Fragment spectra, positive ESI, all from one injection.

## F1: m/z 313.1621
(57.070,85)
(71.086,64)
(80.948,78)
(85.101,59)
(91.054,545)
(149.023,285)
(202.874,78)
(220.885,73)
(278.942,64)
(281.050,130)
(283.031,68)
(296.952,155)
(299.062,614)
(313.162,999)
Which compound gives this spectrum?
Fragments with one fitting formula: 91.054 C7H7+, 85.101 C6H13+, 71.086 C5H11+, 57.070 C4H9+. No confident formula. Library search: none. The spectrum may be mixed. RT = 15.8 min Collision energy 32.

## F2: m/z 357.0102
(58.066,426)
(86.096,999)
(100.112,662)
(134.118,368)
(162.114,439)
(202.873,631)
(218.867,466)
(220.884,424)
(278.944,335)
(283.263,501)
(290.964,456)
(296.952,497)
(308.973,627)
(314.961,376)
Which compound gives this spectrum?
Reads as inorganic or metal-containing ion. RT = 15.8 min Collision energy 32.

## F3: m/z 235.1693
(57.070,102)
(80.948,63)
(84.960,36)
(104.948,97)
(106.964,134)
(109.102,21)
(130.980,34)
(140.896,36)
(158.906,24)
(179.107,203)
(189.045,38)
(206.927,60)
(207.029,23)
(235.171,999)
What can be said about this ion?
Ion formula C15H23O2+; adduct and structure open. The spectrum may be mixed. RT = 15.8 min Collision energy 32.

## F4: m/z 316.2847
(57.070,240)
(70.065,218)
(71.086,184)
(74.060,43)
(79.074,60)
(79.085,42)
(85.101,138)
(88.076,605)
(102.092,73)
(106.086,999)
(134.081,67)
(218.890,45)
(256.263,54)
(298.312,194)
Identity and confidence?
Likely formula C18H37NO3 ([M+H]+, ion C18H38NO3+). The spectrum may be mixed. RT = 15.8 min Collision energy 32.
Structure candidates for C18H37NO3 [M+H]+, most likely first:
  N,N-bis(2-hydroxyethyl)tetradecanamide, CCCCCCCCCCCCCC(=O)N(CCO)CCO: 25%
  other: 75%
Assigned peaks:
  256.263: C16H34NO+ (C2H4O2 lost)
  134.081: C5H12NO3+ (C13H26 lost)
  106.086: C4H12NO2+
  102.092: C5H12NO+
  88.076: C4H10NO+
  85.101: C6H13+
  74.060: C3H8NO+
  71.086: C5H11+
  70.065: C4H8N+
  57.070: C4H9+

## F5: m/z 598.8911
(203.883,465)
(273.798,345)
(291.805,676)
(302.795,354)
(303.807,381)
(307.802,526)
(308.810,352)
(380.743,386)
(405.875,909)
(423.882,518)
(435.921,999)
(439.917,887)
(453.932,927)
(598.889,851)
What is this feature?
Reads as inorganic or metal-containing ion. RT = 15.8 min Collision energy 32.

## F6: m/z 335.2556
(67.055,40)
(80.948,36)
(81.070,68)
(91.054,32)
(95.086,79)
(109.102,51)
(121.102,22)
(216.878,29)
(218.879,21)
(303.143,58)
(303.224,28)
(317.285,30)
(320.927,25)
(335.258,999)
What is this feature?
Ion formula probably C21H35O3+. The spectrum may be mixed. RT = 15.8 min Collision energy 32.
Assigned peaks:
  335.258: C21H35O3+ (precursor)
  109.102: C8H13+
  95.086: C7H11+
  91.054: C7H7+
  81.070: C6H9+
  67.055: C5H7+

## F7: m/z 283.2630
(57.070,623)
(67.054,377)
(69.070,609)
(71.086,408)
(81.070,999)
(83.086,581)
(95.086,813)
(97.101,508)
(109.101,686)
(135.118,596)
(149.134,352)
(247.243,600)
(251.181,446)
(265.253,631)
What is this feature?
Neutral losses: H2O to 265.253, 2 H2O to 247.243. Fragments with one fitting formula: 109.101 C8H13+, 97.101 C7H13+, 95.086 C7H11+, 83.086 C6H11+, 81.070 C6H9+, 71.086 C5H11+, 69.070 C5H9+, 67.054 C5H7+, 57.070 C4H9+. No confident formula. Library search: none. RT = 15.8 min Collision energy 32.

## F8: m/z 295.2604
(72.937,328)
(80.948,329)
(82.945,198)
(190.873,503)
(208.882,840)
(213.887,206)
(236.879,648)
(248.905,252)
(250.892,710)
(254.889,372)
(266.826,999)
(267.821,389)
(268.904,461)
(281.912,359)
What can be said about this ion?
Reads as inorganic or metal-containing ion. The spectrum may be mixed. RT = 15.8 min Collision energy 32.

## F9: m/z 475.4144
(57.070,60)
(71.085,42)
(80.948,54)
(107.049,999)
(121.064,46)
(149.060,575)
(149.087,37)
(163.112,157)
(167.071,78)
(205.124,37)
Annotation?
[M+H]+ of C31H54O3; probably octadecyl 3-(3-tert-butyl-4-hydroxyphenyl)propanoate, CCCCCCCCCCCCCCCCCCOC(=O)CCc1ccc(O)c(C(C)(C)C)c1 or a near isomer. RT = 15.8 min Collision energy 32.
Structure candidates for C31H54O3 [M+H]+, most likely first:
  octadecyl 3-(3-tert-butyl-4-hydroxyphenyl)propanoate, CCCCCCCCCCCCCCCCCCOC(=O)CCc1ccc(O)c(C(C)(C)C)c1: 71%
  tetradecyl 3-(3,5-ditert-butyl-4-hydroxyphenyl)propanoate, CCCCCCCCCCCCCCOC(=O)CCc1cc(C(C)(C)C)c(O)c(C(C)(C)C)c1: 4%
  other: 25%
Assigned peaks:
  167.071: C9H11O3+
  163.112: C11H15O+
  149.060: C9H9O2+
  121.064: C8H9O+
  107.049: C7H7O+
  71.085: C5H11+
  57.070: C4H9+

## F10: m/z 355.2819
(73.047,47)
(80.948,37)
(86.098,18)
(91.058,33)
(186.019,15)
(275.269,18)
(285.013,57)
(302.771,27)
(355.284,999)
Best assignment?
Reads as siloxane background ion. This scan alone may not settle the call. RT = 15.8 min Collision energy 32.

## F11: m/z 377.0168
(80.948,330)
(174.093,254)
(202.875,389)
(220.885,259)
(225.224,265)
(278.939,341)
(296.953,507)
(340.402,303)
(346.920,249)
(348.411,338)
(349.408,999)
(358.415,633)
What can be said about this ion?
Reads as inorganic or metal-containing ion. This scan alone may not settle the call. RT = 15.8 min Collision energy 32.

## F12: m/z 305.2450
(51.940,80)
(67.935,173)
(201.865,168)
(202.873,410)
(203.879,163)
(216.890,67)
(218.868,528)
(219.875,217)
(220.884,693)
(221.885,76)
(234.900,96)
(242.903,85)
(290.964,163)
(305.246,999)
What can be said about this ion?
Ion formula C18H34NaO2+; adduct and structure open. This ion alone may not settle the call. Some main peaks are unassigned, so the spectrum may be mixed. The spectrum may be mixed. RT = 15.8 min Collision energy 32.

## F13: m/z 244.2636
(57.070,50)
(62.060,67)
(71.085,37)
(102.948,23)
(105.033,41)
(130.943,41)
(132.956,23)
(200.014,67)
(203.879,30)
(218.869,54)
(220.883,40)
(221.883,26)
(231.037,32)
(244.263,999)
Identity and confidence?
Likely formula C15H33NO ([M+H]+, ion C15H34NO+). RT = 15.8 min Collision energy 32.

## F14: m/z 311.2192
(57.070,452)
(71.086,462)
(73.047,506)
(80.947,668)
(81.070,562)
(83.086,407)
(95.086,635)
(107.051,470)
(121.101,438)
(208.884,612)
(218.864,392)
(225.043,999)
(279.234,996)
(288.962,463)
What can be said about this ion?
Reads as siloxane background ion. This scan alone may not settle the call. The spectrum may be mixed. RT = 15.8 min Collision energy 32.

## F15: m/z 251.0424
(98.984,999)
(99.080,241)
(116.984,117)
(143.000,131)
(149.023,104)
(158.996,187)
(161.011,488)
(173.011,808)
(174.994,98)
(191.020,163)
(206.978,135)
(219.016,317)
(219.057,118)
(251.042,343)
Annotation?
Reads as metal adduct ion. The spectrum may be mixed. RT = 15.8 min Collision energy 32.

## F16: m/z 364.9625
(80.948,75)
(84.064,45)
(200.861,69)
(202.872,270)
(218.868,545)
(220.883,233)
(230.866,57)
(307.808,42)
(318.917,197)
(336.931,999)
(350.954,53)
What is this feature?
Reads as inorganic or metal-containing ion. The spectrum may be mixed. RT = 15.8 min Collision energy 32.

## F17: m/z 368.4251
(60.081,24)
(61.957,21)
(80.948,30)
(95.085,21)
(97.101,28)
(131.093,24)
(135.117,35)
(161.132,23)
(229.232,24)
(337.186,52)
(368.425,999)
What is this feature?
Ion formula C25H54N+; adduct and structure open. This scan alone may not settle the call. RT = 15.8 min Collision energy 32.

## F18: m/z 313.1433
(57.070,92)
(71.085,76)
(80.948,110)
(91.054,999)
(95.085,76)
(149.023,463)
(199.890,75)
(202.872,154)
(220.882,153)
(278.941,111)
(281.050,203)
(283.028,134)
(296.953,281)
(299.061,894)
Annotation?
Fragments with one fitting formula: 91.054 C7H7+, 71.085 C5H11+, 57.070 C4H9+. No confident formula. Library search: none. The spectrum may be mixed. RT = 15.8 min Collision energy 32.

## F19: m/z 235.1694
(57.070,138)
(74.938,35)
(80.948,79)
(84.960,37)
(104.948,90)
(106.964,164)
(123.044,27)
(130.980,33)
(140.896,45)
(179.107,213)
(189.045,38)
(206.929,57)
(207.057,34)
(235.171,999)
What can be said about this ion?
Neutral losses: C4H8 to 179.107. Fragments with one fitting formula: 57.070 C4H9+. No confident formula. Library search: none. RT = 15.9 min Collision energy 32.

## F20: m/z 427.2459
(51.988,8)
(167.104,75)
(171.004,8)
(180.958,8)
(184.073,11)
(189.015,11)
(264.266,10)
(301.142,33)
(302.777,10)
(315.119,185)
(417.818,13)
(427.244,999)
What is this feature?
Likely formula C24H36O5 ([M+Na]+, ion C24H36NaO5+). RT = 15.9 min Collision energy 32.

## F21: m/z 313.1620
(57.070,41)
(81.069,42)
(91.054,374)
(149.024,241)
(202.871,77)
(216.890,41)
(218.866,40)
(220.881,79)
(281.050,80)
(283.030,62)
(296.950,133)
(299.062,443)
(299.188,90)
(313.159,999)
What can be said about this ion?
Fragments with one fitting formula: 91.054 C7H7+, 81.069 C6H9+, 57.070 C4H9+. No confident formula. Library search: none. The spectrum may be mixed. RT = 15.9 min Collision energy 32.

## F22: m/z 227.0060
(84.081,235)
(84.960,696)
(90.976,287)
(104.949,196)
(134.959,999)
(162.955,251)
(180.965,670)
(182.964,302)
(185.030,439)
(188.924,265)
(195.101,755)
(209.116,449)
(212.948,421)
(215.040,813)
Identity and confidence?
Neutral losses: C2H6O to 180.965. No confident formula. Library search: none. The spectrum may be mixed. RT = 15.9 min Collision energy 32.

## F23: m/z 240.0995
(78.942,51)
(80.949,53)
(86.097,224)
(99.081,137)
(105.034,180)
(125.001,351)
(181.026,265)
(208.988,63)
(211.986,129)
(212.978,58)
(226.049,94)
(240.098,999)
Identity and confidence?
Neutral losses: C3H9N to 181.026, C2H8NO4P to 99.081. Fragments with one fitting formula: 86.097 C5H12N+. No confident formula. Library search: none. The spectrum may be mixed. RT = 15.9 min Collision energy 32.

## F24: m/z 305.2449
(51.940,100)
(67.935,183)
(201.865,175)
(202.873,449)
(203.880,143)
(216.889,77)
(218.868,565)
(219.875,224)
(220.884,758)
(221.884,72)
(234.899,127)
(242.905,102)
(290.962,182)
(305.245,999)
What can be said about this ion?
Ion formula C18H34NaO2+; adduct and structure open. This ion alone may not settle the call. Some main peaks are unassigned, so the spectrum may be mixed. The spectrum may be mixed. RT = 15.9 min Collision energy 32.

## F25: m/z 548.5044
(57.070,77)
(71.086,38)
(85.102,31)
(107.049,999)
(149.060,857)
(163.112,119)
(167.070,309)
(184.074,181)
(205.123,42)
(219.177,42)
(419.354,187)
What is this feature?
[M+NH4]+ of C35H62O3; probably Irganox 1076, CCCCCCCCCCCCCCCCCCOC(=O)CCc1cc(C(C)(C)C)c(O)c(C(C)(C)C)c1 or a near isomer. RT = 15.9 min Collision energy 32.
Structure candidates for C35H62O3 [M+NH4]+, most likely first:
  Irganox 1076, CCCCCCCCCCCCCCCCCCOC(=O)CCc1cc(C(C)(C)C)c(O)c(C(C)(C)C)c1: 82%
  other: 18%
Assigned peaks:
  205.123: C13H17O2+
  167.070: C9H11O3+
  163.112: C11H15O+
  149.060: C9H9O2+
  107.049: C7H7O+
  57.070: C4H9+

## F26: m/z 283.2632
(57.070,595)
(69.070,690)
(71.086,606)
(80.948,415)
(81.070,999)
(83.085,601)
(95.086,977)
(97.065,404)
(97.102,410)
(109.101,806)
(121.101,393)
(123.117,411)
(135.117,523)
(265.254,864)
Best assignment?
Neutral losses: H2O to 265.254. Fragments with one fitting formula: 123.117 C9H15+, 109.101 C8H13+, 97.102 C7H13+, 97.065 C6H9O+, 95.086 C7H11+, 83.085 C6H11+, 81.070 C6H9+, 71.086 C5H11+, 69.070 C5H9+, 57.070 C4H9+. No confident formula. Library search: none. RT = 15.9 min Collision energy 32.

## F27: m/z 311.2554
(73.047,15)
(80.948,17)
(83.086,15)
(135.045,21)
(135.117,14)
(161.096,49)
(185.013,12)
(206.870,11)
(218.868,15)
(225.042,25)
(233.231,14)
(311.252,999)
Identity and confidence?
Fragments with one fitting formula: 83.086 C6H11+. No confident formula. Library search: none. RT = 15.9 min Collision energy 32.

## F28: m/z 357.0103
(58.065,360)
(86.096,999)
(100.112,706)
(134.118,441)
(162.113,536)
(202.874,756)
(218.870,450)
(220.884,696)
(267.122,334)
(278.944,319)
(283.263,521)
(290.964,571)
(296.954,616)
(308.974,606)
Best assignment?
Reads as inorganic or metal-containing ion. RT = 15.9 min Collision energy 32.

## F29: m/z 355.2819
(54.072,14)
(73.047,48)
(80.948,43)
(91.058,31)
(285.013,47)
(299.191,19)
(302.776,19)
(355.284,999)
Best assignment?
Reads as siloxane background ion. RT = 15.9 min Collision energy 32.

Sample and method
Source: Homo sapiens
Instrument: Thermo Q Exactive HF-X Orbitrap
Birth outcome: Not-live birth
Clinical group: normal semen quality
Material: seminal plasma
Sample metadata: seminal quality: NSQ; chromatography: Reversed phase; Acquity UPLC HSS T3 C18 (100 x 2.1mm, 1.8um)
Data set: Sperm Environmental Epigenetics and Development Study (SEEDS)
